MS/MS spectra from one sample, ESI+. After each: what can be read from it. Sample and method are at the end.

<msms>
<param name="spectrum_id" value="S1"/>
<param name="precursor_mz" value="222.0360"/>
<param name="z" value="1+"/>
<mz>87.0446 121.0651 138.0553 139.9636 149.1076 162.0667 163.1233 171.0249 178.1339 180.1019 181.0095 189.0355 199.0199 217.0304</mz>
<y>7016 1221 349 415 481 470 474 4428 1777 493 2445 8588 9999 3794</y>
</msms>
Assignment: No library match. Formula: undetermined. Low-mass fragments fit 87.0446 C4H7O2+. RT 49 s.

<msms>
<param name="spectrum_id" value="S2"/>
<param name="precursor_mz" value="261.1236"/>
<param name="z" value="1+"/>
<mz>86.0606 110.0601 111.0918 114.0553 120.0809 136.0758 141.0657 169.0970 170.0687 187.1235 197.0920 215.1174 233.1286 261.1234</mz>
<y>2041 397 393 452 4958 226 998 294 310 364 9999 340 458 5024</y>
<ann>"C4H8NO+ loss of C10H9NO2" "" "" "C5H8NO2+ loss of C9H9NO" "C8H10N+ loss of C6H7NO3" "" "C6H9N2O2+ loss of C8H8O" "" "" "" "C9H13N2O3+ loss of C5H4" "" "C13H17N2O2+ loss of CO" "C14H17N2O3+ (precursor)"</ann>
</msms>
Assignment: Tentatively cyclo(Phe-4-Hyp), O=C1C(Cc2ccccc2)N=C(O)C2CC(O)CN12 or a related isomer (C14H16N2O3, [M+H]+). Class: Carboxylic acids and derivatives. Confidence 0.57. RT 51 s.
Structure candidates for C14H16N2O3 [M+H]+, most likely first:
  cyclo(Phe-4-Hyp), O=C1C(Cc2ccccc2)N=C(O)C2CC(O)CN12: 0.35
  cyclo(-L-Phe-D-6-Hyp), O=C1C(Cc2ccccc2)N=C(O)C2(O)CCCN12: 0.21
  something else: 0.44

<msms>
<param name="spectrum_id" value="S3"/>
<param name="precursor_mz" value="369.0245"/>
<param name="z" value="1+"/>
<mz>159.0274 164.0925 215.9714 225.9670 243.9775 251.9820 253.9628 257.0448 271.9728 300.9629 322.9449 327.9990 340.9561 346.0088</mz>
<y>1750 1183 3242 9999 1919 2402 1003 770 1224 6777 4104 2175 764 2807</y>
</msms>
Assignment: Reads as inorganic or metal-containing ion. Confidence 0.80. RT 51 s.

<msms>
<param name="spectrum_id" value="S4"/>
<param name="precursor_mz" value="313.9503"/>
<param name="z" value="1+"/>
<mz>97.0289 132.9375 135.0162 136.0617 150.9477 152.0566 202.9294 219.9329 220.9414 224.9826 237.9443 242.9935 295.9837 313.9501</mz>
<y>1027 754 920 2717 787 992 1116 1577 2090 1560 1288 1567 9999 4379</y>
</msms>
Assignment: Probably not a sample metabolite as such: iron adduct ion, FeC8H7N4O4Cl+. Confidence 0.60. RT 53 s.

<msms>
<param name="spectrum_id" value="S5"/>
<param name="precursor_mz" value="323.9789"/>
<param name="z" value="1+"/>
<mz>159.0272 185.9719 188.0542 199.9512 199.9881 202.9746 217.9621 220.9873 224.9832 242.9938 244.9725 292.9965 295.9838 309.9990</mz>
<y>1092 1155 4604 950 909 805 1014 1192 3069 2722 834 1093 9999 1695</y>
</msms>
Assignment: Reads as inorganic or metal-containing ion. Confidence 0.80. RT 59 s.

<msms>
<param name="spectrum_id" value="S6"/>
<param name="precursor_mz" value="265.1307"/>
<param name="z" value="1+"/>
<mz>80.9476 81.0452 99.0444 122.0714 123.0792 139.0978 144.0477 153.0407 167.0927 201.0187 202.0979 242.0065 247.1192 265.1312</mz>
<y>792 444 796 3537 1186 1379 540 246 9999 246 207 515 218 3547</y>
<ann>"" "C4H5N2+ loss of C8H12N2O3" "C5H7O2+ loss of C7H10N4O" "C6H8N3+ loss of C6H9NO3" "C6H9N3+•" "C6H11N4+ loss of C6H6O3" "" "" "C7H11N4O+ loss of C5H6O2" "" "" "" "" "C12H17N4O3+ (precursor)"</ann>
</msms>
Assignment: Ion C12H17N4O3+, likely [M+H]+ of C12H16N4O3; structure open. Confidence 0.75. RT 60 s.

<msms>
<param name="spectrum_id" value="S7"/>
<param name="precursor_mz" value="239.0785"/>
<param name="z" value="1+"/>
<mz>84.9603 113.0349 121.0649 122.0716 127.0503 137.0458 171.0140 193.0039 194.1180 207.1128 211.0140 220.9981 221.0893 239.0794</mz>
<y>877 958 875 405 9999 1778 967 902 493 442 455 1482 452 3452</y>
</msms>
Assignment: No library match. Tentative formulas, best first: C9H11N4O4+ (score 0.14, explains 58%). Low-mass fragments fit 127.0503 C5H7N2O2+. RT 60 s.

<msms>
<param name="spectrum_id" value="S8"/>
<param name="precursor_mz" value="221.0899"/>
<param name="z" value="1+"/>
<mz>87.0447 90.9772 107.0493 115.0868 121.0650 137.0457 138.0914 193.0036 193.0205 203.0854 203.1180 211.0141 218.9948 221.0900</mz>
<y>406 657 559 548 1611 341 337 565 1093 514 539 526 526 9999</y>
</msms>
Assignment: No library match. Formula: undetermined. Low-mass fragments fit 115.0868 C5H11N2O+, 87.0447 C4H7O2+. RT 61 s.

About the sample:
The study covers: Streptomyces, Micromonospora, Actinomadura, Verrucosispora
Mass spectrometer: Q Exactive
Run details: material: bacterial culture crude extract; strain: PTE-012; medium: medium A1; extract: ethyl acetate; time: 7 days; method: Q Exactive, C18, positive mode
Project: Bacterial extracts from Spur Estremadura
Keywords: Spur Estremadura, Bacteria, Marine bacteria
